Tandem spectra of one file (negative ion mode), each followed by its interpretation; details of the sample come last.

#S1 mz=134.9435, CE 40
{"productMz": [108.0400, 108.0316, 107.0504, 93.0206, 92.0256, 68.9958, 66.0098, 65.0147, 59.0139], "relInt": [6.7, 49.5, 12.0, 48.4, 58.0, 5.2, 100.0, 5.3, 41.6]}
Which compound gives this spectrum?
Not annotated. The spectrum may be mixed. Retention 3.8 min.

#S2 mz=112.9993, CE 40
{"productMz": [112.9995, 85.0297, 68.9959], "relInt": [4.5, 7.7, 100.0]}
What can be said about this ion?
Tentative composition C3HN2O3-. Some main peaks are unassigned, so the spectrum may be mixed. The spectrum may be mixed. Retention 3.8 min.

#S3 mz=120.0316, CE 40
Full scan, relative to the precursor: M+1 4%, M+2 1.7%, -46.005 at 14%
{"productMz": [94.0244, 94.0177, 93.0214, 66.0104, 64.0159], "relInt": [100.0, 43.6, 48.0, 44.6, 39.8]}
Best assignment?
Tentative composition C4H2N5-. Some main peaks are unassigned, so the spectrum may be mixed. Retention 3.8 min.

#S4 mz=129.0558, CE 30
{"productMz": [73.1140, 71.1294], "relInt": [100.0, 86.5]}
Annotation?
Tentative composition C6H9O3-. A better scan would help confirm this. The spectrum may be mixed. Retention 3.8 min.

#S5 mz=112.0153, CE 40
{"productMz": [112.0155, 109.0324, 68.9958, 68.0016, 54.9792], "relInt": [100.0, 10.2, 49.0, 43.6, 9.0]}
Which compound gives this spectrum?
Likely formula C3H3N3O2 ([M-H]-, ion C3H2N3O2-). The spectrum may be mixed. Retention 3.9 min.

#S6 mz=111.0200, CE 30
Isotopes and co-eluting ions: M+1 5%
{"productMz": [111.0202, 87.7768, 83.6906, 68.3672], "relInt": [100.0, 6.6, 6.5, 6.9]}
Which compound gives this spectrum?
Ion formula C4H3N2O2-; adduct and structure open. A better scan would help confirm this. Retention 3.9 min.

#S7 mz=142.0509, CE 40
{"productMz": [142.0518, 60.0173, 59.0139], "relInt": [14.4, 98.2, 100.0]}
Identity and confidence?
Likely formula C6H9NO3 ([M-H]-, ion C6H8NO3-). The spectrum may be mixed. Retention 3.9 min.
Peaks:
- m/z 59.0139 C2H3O2- (loss of C4H5NO)
- m/z 142.0518 C6H8NO3- precursor

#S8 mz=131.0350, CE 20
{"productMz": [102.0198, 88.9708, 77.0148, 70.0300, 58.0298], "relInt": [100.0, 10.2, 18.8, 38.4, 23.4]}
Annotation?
Ion formula C5H7O4-; adduct and structure open. Some main peaks are unassigned, so the spectrum may be mixed. The spectrum may be mixed. Retention 3.9 min.

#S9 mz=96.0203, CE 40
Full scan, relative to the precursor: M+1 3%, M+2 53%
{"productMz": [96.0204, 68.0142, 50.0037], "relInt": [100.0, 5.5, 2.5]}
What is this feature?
Ion formula C3H2N3O-; adduct and structure open. A better scan would help confirm this. Retention 3.9 min.

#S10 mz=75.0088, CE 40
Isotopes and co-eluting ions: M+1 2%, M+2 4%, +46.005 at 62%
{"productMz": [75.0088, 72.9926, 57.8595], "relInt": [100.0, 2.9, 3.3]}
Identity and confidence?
Ion formula C2H3O3-; adduct and structure open. May be an in-source fragment. Retention 4.0 min.

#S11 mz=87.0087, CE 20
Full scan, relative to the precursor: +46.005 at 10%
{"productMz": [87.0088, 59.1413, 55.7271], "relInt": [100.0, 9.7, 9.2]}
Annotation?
Ion formula C3H3O3-; adduct and structure open. Another ion of the same compound would help confirm this. Retention 4.0 min.

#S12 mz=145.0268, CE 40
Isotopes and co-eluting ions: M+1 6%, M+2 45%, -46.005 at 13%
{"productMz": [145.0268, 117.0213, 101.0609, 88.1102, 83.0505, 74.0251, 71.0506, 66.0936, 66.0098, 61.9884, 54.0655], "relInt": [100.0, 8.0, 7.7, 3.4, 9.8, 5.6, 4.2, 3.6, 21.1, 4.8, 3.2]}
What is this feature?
Ion formula C5HN6-; adduct and structure open. A better scan would help confirm this. Retention 4.0 min.

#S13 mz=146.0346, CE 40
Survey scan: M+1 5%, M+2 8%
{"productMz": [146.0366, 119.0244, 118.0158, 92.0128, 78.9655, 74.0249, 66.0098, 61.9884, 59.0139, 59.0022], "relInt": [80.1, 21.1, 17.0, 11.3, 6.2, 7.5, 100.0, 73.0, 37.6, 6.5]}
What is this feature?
Losses from the precursor: HCN to 119.0244. Small ions: 74.0249 C2H4NO2-. Retention 4.0 min.

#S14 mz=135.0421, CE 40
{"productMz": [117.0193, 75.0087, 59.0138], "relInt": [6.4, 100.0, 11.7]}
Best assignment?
Tentative composition C4H3N6-. A better scan would help confirm this. Some main peaks are unassigned, so the spectrum may be mixed. The spectrum may be mixed. Retention 4.1 min.

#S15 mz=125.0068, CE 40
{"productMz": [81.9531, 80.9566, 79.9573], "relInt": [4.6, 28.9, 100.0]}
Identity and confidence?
Likely inorganic or metal-containing ion. The spectrum may be mixed. Retention 4.1 min.

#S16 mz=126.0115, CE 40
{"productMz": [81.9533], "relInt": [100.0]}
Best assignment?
Likely inorganic or metal-containing ion. The spectrum may be mixed. Retention 4.1 min.

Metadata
MS platform: Thermo Orbitrap Exploris 120
Run type: pooled QC
This injection: material: Tumor cells; chromatography: HILIC; Atlantis Premier BEH Z-HILIC Column (2.1 × 100 mm, 1.7 μm)
Data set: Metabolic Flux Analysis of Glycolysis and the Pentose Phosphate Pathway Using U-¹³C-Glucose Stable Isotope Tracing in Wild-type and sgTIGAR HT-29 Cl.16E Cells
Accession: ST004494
